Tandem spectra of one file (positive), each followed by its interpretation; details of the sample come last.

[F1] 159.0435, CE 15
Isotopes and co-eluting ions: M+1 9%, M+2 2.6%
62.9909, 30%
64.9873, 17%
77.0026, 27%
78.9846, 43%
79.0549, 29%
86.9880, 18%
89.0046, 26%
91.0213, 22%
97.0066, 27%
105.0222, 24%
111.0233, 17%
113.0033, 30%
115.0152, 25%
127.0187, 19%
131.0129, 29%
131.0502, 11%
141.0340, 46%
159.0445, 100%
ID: Losses from the precursor: H2O to 141.0340, C2H4 to 131.0129. Elutes at 3.6 min.

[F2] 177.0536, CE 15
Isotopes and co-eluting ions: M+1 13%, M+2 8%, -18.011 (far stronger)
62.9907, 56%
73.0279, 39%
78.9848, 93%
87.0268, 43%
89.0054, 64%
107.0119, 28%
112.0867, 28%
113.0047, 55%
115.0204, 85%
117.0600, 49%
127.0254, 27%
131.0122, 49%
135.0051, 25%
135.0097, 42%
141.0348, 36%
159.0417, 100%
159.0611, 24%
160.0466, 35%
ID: Losses from the precursor: H2O to 159.0417, C3H6 to 135.0051, C2H6O to 131.0122. Elutes at 3.7 min.

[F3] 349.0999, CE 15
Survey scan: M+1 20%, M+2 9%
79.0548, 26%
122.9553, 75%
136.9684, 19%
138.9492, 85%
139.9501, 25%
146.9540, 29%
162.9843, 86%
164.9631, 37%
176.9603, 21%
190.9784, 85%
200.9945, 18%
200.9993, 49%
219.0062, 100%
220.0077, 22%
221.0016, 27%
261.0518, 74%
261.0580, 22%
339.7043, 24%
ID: Unknown. Elutes at 4.0 min.

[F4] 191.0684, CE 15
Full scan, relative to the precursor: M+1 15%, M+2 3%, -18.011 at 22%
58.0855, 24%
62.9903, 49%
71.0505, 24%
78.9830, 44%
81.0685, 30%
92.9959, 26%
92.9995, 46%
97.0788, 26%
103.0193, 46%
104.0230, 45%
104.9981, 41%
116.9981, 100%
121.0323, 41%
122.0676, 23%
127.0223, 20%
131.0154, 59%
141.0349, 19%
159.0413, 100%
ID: Losses from the precursor: CH4O to 159.0413. Elutes at 3.3 min.

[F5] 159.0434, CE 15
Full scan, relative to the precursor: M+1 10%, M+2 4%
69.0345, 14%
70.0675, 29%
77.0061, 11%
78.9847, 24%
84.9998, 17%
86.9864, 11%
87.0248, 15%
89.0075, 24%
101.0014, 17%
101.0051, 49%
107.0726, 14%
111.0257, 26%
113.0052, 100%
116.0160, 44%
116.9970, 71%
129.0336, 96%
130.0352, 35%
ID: Losses from the precursor: CH2O to 129.0336, C3H6 to 116.9970. Elutes at 3.9 min.

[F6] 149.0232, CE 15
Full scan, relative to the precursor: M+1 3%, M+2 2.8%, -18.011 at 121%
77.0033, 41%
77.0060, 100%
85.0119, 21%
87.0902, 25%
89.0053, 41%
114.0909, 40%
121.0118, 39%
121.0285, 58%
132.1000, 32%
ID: Losses from the precursor: CO to 121.0285. Elutes at 3.6 min.

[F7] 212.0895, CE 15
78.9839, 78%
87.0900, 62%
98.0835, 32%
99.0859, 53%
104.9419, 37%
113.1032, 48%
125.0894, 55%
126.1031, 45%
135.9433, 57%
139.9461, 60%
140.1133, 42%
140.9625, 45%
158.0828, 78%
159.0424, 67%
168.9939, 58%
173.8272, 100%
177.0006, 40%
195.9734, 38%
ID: No annotation. Elutes at 3.5 min.

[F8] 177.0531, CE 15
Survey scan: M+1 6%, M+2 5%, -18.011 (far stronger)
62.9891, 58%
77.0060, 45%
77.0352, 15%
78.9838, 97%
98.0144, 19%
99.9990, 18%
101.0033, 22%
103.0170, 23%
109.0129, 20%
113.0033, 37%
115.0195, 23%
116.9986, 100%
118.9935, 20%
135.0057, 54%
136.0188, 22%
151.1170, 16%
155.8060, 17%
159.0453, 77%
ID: Losses from the precursor: C3H6 to 135.0057. Elutes at 3.5 min.

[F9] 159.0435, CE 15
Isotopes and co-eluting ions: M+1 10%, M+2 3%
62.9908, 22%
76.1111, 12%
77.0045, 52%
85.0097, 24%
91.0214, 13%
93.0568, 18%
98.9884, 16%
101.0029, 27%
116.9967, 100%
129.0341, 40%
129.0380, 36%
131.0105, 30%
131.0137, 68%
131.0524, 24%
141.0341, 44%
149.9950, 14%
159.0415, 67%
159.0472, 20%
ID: Losses from the precursor: C3H6 to 116.9967. Elutes at 4.1 min.

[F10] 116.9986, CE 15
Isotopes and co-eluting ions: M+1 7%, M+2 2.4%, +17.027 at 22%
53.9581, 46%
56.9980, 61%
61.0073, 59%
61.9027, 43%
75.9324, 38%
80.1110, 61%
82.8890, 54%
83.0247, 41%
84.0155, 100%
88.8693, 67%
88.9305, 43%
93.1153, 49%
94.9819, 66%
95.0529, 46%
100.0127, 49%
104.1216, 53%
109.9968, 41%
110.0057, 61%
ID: Unknown. Elutes at 3.5 min.

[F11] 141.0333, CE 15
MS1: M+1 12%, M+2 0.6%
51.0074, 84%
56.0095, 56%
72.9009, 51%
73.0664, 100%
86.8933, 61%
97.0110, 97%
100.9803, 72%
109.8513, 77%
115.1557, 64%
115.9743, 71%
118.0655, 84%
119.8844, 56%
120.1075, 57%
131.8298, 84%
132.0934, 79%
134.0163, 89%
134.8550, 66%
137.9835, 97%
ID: Unassigned. Elutes at 4.0 min.

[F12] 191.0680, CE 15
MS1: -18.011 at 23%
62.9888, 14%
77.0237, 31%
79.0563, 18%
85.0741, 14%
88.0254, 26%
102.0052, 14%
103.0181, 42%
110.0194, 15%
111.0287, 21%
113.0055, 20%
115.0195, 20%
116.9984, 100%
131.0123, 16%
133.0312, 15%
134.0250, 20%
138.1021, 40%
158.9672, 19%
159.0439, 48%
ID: No confident match or formula. Elutes at 3.5 min.

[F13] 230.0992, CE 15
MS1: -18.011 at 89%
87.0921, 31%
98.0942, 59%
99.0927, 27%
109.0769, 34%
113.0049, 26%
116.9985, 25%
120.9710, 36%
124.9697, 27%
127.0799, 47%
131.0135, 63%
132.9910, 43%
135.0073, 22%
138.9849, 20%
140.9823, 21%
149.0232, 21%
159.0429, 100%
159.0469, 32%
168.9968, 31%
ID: No annotation. Elutes at 3.7 min.

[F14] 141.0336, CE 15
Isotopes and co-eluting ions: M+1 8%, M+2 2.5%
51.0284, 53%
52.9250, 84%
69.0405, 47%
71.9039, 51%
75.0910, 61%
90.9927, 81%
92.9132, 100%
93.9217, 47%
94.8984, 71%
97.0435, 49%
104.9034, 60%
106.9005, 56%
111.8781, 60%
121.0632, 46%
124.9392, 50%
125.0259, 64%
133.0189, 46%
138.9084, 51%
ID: Losses from the precursor: CO2 to 97.0435. Elutes at 3.5 min.

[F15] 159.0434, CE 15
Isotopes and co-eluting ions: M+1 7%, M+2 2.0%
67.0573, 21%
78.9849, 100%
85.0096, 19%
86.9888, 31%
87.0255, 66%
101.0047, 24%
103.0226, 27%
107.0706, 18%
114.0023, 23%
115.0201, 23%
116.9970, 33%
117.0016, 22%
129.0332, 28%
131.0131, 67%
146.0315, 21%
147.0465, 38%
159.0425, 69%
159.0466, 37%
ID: Losses from the precursor: C2H4 to 131.0131, CH2O to 129.0332, C3H6 to 116.9970. Elutes at 3.7 min.

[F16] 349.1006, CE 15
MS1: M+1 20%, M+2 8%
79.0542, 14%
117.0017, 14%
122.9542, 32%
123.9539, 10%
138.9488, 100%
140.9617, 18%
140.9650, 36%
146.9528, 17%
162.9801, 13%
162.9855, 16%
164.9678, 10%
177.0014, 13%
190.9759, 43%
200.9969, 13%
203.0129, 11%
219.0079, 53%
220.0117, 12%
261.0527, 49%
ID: Unassigned. Elutes at 3.9 min.

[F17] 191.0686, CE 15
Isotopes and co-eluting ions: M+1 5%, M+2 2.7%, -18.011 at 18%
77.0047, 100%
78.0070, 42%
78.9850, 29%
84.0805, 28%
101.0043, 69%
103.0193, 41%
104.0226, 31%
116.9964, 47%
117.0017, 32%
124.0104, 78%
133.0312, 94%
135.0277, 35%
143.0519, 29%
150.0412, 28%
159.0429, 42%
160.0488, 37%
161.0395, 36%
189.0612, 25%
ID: Losses from the precursor: CH4O to 159.0429. Elutes at 4.0 min.

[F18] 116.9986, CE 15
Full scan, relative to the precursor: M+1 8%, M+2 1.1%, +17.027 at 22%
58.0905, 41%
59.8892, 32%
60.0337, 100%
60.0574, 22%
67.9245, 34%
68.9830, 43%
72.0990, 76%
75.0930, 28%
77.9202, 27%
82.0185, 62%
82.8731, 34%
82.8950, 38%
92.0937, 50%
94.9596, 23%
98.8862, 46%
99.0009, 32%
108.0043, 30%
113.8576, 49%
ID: Unassigned. Elutes at 3.8 min.

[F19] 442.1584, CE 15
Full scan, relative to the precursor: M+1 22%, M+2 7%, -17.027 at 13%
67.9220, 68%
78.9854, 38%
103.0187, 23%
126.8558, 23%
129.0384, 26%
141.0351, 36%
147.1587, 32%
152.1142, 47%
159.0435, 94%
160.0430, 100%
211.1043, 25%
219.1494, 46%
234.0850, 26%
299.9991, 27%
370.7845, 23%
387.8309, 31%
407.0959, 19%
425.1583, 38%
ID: Unknown. Elutes at 3.6 min.

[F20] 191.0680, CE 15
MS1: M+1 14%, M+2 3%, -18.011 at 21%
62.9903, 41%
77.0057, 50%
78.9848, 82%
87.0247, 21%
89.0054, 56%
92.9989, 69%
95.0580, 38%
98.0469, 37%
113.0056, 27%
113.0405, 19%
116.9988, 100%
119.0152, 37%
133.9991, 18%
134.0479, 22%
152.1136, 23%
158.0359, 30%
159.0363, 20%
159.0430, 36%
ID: Losses from the precursor: CH4O to 159.0430. Elutes at 3.7 min.

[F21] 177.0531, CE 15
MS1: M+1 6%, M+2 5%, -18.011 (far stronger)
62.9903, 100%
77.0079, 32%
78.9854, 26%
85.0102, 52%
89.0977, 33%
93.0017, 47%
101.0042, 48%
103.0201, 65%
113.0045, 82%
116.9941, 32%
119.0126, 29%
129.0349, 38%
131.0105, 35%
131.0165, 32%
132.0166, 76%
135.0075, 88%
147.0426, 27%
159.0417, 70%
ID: Losses from the precursor: H2O to 159.0417, CH2O to 147.0426, C2H6O to 131.0105. Elutes at 3.5 min.

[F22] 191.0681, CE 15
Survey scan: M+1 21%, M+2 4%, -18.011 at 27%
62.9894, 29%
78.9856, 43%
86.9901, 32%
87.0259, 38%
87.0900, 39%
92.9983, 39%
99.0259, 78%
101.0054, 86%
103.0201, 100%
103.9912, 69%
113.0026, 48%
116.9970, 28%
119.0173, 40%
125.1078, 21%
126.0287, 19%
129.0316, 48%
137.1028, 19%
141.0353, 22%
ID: Unassigned. Elutes at 3.8 min.

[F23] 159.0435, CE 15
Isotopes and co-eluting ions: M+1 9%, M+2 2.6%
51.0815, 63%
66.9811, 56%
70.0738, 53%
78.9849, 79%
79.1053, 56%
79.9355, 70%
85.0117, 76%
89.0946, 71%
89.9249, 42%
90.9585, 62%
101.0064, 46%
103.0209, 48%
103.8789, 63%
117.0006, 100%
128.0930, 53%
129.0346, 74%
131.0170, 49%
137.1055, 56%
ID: No annotation. Elutes at 3.5 min.

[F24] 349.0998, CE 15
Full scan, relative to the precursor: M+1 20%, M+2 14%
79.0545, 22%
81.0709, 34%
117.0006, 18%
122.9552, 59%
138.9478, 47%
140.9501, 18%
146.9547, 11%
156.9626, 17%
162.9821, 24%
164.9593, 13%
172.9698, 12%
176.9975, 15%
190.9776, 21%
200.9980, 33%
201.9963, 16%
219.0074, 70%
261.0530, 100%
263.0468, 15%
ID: Candidate ion formulas, none certain: C11H27O6P2S+ (94% of fragment height). Elutes at 3.7 min.

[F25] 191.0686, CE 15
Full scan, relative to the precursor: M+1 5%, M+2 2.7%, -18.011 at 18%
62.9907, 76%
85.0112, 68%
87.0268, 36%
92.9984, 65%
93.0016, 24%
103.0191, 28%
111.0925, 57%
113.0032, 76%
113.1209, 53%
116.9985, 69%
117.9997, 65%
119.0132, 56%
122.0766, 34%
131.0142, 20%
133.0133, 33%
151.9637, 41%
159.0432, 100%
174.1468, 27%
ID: Losses from the precursor: CH4O to 159.0432. Elutes at 4.0 min.

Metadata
Mass spectrometer: Waters SYNAPT G2-S
